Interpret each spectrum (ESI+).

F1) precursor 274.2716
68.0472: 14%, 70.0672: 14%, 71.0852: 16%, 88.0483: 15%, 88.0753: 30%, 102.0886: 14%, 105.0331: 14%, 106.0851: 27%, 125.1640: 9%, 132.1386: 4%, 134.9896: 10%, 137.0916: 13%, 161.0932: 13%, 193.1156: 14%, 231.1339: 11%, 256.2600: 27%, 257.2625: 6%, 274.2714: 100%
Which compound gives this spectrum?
Tentatively Lauryldiethanolamine, CCCCCCCCCCCCN(CCO)CCO or a related isomer (C16H35NO2, [M+H]+). tR 1748 s.

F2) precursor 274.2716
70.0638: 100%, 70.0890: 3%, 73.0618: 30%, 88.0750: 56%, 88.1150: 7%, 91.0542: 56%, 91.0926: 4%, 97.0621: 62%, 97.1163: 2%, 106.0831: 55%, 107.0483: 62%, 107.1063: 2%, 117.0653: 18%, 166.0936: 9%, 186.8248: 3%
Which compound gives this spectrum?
Composition C16H36NO2+; not identified further. tR 1749 s.

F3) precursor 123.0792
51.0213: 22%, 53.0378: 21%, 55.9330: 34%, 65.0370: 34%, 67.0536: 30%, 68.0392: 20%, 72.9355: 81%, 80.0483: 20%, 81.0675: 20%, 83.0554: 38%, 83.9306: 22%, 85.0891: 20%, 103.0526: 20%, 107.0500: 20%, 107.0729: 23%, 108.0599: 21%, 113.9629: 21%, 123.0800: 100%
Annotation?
Likely formula C8H10O ([M+H]+, ion C8H11O+). Much of the strong signal is not assigned to this ion. tR 1750 s.

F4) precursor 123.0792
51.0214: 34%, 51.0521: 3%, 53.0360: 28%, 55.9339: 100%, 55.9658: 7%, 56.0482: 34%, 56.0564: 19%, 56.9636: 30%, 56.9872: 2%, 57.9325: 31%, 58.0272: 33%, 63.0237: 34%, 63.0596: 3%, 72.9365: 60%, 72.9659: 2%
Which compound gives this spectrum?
Best ion formula, uncertain: C8H11O+. Much of the strong signal is not assigned to this ion. tR 1751 s.

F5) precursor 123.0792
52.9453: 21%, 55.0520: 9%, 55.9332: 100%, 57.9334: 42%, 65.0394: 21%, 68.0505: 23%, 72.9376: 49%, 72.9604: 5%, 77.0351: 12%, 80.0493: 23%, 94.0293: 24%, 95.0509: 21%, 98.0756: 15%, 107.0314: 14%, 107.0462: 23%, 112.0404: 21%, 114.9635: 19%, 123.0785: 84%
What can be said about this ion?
Best ion formula, uncertain: C8H11O+. This scan alone may not settle the call. Much of the strong signal is not assigned to this ion. tR 1754 s.

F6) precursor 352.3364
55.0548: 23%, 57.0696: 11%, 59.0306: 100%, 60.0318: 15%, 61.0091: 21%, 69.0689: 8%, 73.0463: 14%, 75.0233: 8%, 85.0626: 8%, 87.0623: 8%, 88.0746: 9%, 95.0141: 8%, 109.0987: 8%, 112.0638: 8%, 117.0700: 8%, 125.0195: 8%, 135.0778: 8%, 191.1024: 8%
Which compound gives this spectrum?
Small ions: 117.0700 C9H9+, 88.0746 C4H10NO+, 69.0689 C5H9+, 57.0696 C4H9+, 55.0548 C4H7+. tR 1756 s.

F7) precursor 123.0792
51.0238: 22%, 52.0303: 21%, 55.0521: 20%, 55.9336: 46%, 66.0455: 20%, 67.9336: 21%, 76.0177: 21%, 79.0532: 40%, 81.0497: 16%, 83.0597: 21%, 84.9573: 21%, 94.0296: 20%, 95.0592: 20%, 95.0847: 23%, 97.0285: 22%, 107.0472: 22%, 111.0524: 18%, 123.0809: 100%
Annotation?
Best ion formula, uncertain: C8H11O+. Much of the strong signal is not assigned to this ion. tR 1759 s.

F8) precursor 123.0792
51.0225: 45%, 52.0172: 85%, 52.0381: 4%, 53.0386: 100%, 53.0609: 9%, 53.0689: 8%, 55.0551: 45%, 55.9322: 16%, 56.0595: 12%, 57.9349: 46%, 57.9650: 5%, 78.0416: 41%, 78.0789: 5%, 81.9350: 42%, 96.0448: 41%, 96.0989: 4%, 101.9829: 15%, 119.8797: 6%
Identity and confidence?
Composition C8H11O+; not identified further. Much of the strong signal is not assigned to this ion. tR 1760 s.

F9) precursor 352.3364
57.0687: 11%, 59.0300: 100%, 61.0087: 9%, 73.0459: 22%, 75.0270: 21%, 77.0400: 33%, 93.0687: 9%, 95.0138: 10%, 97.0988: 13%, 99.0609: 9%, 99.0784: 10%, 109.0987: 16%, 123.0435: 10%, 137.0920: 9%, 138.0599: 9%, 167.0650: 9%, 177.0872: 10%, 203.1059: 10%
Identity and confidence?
Small ions: 123.0435 C7H7O2+, 93.0687 C7H9+, 57.0687 C4H9+. tR 1761 s.

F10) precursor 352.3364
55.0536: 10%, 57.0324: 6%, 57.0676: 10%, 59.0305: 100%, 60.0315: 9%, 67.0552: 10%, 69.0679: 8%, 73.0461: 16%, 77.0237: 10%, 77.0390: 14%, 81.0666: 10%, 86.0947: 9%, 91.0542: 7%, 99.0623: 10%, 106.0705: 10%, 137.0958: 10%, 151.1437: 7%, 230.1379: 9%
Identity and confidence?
Small ions: 137.0958 C9H13O+, 91.0542 C7H7+, 86.0947 C5H12N+, 77.0390 C6H5+, 57.0324 C3H5O+, 55.0536 C4H7+. tR 1761 s.

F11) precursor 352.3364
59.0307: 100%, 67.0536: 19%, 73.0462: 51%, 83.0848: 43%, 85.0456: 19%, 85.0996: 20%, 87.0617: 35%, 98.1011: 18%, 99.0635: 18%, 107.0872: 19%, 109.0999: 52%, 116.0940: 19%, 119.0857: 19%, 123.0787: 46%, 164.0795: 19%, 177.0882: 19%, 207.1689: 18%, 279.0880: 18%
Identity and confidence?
Small ions: 109.0999 C8H13+, 85.0996 C6H13+, 83.0848 C6H11+, 67.0536 C5H7+. tR 1764 s.

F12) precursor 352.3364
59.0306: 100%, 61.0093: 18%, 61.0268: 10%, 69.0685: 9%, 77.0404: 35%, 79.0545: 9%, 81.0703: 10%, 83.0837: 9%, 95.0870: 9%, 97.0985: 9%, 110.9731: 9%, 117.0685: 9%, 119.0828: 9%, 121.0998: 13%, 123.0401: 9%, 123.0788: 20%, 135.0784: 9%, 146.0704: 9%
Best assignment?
Small ions: 121.0998 C9H13+, 117.0685 C9H9+, 81.0703 C6H9+, 79.0545 C6H7+, 69.0685 C5H9+. tR 1765 s.

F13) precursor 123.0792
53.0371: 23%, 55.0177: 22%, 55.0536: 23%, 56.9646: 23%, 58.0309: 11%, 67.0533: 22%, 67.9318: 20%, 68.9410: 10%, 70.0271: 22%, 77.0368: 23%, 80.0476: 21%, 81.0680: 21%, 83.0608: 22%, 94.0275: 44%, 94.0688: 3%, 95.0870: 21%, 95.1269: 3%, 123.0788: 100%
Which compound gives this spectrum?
Likely formula C8H10O ([M+H]+, ion C8H11O+). tR 1766 s.

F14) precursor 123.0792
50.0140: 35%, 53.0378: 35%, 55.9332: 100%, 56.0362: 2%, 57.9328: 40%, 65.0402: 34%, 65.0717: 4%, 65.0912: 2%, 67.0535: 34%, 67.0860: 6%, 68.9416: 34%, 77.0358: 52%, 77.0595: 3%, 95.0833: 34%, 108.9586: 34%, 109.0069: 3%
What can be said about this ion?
Likely formula C8H10O ([M+H]+, ion C8H11O+). Much of the strong signal is not assigned to this ion. tR 1767 s.

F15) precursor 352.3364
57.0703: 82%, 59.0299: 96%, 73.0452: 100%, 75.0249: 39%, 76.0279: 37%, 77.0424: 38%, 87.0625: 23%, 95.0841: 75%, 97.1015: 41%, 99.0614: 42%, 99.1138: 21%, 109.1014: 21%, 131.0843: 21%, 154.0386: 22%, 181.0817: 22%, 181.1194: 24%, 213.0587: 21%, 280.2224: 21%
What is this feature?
Small ions: 131.0843 C10H11+, 95.0841 C7H11+, 57.0703 C4H9+. tR 1770 s.

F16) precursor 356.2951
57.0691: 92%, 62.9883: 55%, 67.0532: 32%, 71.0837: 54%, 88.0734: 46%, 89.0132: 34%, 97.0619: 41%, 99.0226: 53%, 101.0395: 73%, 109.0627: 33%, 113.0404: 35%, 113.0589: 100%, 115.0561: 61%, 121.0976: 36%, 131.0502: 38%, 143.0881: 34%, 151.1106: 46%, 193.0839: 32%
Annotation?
Small ions: 67.0532 C5H7+, 57.0691 C4H9+. tR 1772 s.

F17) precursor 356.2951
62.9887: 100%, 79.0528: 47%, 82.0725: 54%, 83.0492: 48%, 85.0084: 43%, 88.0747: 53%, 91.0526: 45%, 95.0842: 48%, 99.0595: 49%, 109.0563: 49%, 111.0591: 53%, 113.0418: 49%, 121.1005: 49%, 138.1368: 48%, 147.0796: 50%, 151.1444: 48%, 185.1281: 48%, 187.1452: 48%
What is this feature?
Small ions: 121.1005 C9H13+, 95.0842 C7H11+, 88.0747 C4H10NO+, 83.0492 C5H7O+, 79.0528 C6H7+. tR 1773 s.

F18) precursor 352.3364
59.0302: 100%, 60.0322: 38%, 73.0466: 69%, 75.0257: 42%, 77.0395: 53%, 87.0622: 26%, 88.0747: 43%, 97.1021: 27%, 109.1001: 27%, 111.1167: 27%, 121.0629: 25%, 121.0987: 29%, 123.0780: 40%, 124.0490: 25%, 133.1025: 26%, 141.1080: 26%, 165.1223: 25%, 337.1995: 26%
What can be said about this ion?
Small ions: 124.0490 C5H6N3O+, 111.1167 C8H15+, 109.1001 C8H13+, 88.0747 C4H10NO+. tR 1776 s.

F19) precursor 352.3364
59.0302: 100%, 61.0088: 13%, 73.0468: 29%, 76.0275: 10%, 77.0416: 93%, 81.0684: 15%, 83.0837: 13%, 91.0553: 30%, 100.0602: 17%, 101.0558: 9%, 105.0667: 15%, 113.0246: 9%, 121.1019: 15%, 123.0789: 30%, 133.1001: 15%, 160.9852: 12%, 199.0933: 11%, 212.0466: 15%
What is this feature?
Small ions: 133.1001 C10H13+, 81.0684 C6H9+. tR 1777 s.

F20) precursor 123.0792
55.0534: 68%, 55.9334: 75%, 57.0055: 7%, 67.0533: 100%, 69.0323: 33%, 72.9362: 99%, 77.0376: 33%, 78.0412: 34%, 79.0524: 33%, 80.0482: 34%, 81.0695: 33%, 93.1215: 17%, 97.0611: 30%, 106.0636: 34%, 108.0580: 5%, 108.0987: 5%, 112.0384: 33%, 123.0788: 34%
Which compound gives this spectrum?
Best ion formula, uncertain: C8H11O+. Much of the strong signal is not assigned to this ion. tR 1777 s.

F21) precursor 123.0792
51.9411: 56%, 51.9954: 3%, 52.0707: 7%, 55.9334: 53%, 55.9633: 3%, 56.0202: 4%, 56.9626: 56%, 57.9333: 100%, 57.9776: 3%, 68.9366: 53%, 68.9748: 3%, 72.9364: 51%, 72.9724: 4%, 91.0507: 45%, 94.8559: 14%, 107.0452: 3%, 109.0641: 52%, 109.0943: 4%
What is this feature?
Best ion formula, uncertain: C8H11O+. Much of the strong signal is not assigned to this ion. tR 1778 s.

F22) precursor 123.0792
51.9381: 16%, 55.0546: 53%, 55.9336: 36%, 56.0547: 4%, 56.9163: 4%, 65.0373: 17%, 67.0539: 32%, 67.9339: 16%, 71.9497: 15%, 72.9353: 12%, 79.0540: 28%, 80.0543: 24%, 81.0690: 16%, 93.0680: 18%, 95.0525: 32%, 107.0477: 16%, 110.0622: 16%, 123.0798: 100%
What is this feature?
Likely formula C8H10O ([M+H]+, ion C8H11O+). tR 1781 s.

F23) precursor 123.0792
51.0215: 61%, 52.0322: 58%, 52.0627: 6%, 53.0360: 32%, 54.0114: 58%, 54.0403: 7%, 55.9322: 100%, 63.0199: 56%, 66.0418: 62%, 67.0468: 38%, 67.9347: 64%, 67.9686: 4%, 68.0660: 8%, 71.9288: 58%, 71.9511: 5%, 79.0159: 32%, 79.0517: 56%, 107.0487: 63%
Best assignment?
Likely formula C8H10O ([M+H]+, ion C8H11O+). Much of the strong signal is not assigned to this ion. tR 1782 s.

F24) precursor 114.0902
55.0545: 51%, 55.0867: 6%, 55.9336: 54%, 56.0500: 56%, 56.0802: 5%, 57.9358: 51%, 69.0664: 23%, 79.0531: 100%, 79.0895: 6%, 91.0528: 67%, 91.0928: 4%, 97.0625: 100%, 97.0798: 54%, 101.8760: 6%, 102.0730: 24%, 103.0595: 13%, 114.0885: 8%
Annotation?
Likely formula C6H11NO ([M+H]+, ion C6H12NO+). tR 1783 s.

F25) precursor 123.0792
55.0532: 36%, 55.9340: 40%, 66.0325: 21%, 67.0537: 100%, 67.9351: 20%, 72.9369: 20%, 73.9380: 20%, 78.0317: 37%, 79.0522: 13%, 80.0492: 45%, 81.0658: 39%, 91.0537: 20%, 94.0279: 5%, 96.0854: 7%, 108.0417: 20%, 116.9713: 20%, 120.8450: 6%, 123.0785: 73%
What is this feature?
Best ion formula, uncertain: C8H11O+. Much of the strong signal is not assigned to this ion. tR 1786 s.

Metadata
Sample origin: Brachypodium distachyon
MS platform: 6520 Quadrupole Time-of-Flight LC/MS
Sample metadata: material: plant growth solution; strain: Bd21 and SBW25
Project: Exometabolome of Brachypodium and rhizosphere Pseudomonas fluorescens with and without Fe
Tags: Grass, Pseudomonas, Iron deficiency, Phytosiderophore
